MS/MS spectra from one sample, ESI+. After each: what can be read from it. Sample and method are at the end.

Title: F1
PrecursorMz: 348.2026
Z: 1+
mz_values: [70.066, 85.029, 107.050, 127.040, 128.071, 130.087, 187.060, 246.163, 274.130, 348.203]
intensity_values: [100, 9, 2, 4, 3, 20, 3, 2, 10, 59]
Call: Ion formula probably C16H30NO7+. Estimated probability 0.77. Observed at 3.0 min.
Assigned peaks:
348.203: precursor
274.130: C12H20NO6+ (C4H10O lost)
130.087: C6H12NO2+
127.040: C6H7O3+
85.029: C4H5O2+
70.066: C4H8N+

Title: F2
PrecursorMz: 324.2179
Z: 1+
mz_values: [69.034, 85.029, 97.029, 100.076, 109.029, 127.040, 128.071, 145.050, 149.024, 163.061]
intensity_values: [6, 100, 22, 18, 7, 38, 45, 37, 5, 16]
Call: Ranked ion formulas (unconfirmed): C18H30NO4+, score 0.79. Top candidate: [M+H]+ of C18H29NO4. Under C18H30NO4+: main product ions: 149.024 C8H5O3+, 145.050 C6H9O4+, 128.071 C6H10NO2+, 127.040 C6H7O3+, 109.029 C6H5O2+, 100.076 C5H10NO+, 97.029 C5H5O2+, 85.029 C4H5O2+, 69.034 C4H5O+. Observed at 3.0 min.

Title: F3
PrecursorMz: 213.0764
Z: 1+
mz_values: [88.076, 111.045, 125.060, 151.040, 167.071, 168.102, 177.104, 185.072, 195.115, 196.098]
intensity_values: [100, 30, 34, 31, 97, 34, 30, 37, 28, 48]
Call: Losses from the precursor: CH2O2 to 167.071. Low-mass fragments fit 125.060 C7H9O2+, 111.045 C6H7O2+. Observed at 3.0 min.

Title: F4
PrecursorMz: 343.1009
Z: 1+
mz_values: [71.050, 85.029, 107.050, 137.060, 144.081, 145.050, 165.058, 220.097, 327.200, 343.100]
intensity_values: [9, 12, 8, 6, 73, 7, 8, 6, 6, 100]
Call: Composition C13H20NaO9+; not identified further. Another ion of the same compound would help confirm this. Observed at 3.0 min.

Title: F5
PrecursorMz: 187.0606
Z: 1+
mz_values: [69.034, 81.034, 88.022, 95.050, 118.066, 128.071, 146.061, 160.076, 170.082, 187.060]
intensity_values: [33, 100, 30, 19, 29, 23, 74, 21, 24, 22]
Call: Composition C8H11O5+; not identified further. Observed at 3.0 min.

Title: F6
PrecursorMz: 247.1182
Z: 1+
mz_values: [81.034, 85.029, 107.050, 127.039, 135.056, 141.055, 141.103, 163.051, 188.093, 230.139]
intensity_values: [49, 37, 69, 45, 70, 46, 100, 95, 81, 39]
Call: Low-mass fragments fit 163.051 C8H7N2O2+, 141.103 C7H13N2O+, 141.055 C7H9O3+, 127.039 C6H7O3+, 85.029 C4H5O2+, 81.034 C5H5O+. Observed at 3.1 min.

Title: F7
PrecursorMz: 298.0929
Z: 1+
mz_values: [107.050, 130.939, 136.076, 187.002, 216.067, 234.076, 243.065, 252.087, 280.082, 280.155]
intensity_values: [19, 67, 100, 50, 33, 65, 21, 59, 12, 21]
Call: Tentatively O=C(O)CC(O)C(=O)NC(Cc1ccc(O)cc1)C(=O)O or a related isomer (C13H15NO7, [M+H]+). Observed at 3.1 min.

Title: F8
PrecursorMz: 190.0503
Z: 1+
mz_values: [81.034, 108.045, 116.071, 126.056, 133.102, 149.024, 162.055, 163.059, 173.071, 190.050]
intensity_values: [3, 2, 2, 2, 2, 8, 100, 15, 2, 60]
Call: Ion C10H8NO3+, likely [M+H]+ of C10H7NO3; structure open. Estimated probability 0.87. Observed at 3.3 min.
Chance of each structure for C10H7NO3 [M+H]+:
Kynurenic acid, O=C(O)c1cc(=O)c2ccccc2[nH]1 0.35
something else 0.65
Assigned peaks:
190.050: precursor
162.055: C9H8NO2+ (CO lost)
149.024: C8H5O3+ (C2H3N lost)

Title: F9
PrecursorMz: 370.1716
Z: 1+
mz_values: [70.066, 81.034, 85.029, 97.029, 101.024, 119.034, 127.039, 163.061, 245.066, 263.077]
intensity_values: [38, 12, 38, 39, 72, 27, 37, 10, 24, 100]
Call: Composition C14H28NO10+; not identified further. Estimated probability 0.99. Observed at 3.3 min.
Assigned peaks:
163.061: C6H11O5+
127.039: C6H7O3+
119.034: C4H7O4+
101.024: C4H5O3+
97.029: C5H5O2+
85.029: C4H5O2+
81.034: C5H5O+

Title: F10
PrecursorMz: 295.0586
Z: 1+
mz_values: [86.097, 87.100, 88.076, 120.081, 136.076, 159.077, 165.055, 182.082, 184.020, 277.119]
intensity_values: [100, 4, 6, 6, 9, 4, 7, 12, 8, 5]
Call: Low-mass fragments fit 136.076 C8H10NO+, 120.081 C8H10N+, 88.076 C4H10NO+, 86.097 C5H12N+. Often a marker: 86.097 (leucine or isoleucine immonium); isomers are possible. Observed at 3.3 min.

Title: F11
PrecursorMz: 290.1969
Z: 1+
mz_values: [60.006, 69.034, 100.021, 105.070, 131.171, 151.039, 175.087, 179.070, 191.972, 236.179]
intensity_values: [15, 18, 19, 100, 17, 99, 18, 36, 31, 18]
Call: Ion formula probably C14H28NO5+. Estimated probability 0.73. Observed at 3.4 min.
Assigned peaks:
151.039: C8H7O3+ (C6H21NO2 lost)
105.070: C8H9+ (C6H19NO5 lost)
69.034: C4H5O+

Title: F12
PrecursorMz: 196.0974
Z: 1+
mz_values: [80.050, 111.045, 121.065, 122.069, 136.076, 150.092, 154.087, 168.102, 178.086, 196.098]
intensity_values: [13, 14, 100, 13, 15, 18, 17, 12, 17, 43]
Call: Ion C10H14NO3+, likely [M+H]+ of C10H13NO3; structure open. Estimated probability 0.90. Observed at 3.5 min.
Assigned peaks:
196.098: precursor
178.086: C10H12NO2+ (H2O lost)
168.102: C9H14NO2+ (CO lost)
154.087: C8H12NO2+ (C2H2O lost)
150.092: C9H12NO+ (CH2O2 lost)
136.076: C8H10NO+ (C2H4O2 lost)
121.065: C8H9O+ (C2H5NO2 lost)
111.045: C6H7O2+ (C4H7NO lost)
80.050: C5H6N+ (C5H8O3 lost)

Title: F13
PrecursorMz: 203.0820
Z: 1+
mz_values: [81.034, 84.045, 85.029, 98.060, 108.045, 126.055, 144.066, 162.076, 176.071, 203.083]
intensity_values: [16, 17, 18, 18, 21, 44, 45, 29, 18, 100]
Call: Ion formula probably C11H11N2O2+. Estimated probability 0.86. Observed at 3.6 min.
Assigned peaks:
203.083: precursor
176.071: C10H10NO2+ (HCN lost)
126.055: C6H8NO2+ (C5H3N lost)
108.045: C6H6NO+ (C5H5NO lost)
98.060: C5H8NO+ (C6H3NO lost)
85.029: C4H5O2+ (C7H6N2 lost)
84.045: C4H6NO+ (C7H5NO lost)
81.034: C5H5O+ (C6H6N2O lost)

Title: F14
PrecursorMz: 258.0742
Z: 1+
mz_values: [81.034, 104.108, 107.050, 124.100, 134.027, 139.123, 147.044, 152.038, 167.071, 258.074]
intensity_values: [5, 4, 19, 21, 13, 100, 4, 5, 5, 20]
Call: Composition C12H13NNaO4+; not identified further. Another ion of the same compound would help confirm this. Some main peaks are unassigned, so the spectrum may be mixed. Observed at 3.6 min.

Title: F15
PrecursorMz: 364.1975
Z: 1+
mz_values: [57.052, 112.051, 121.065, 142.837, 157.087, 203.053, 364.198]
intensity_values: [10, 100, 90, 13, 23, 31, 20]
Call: Low-mass fragments fit 157.087 C8H13O3+, 121.065 C8H9O+, 112.051 C4H6N3O+. Observed at 3.6 min.

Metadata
Species: Cyrtopodium glutiniferum
Instrument: Q Exactive Plus
Preparation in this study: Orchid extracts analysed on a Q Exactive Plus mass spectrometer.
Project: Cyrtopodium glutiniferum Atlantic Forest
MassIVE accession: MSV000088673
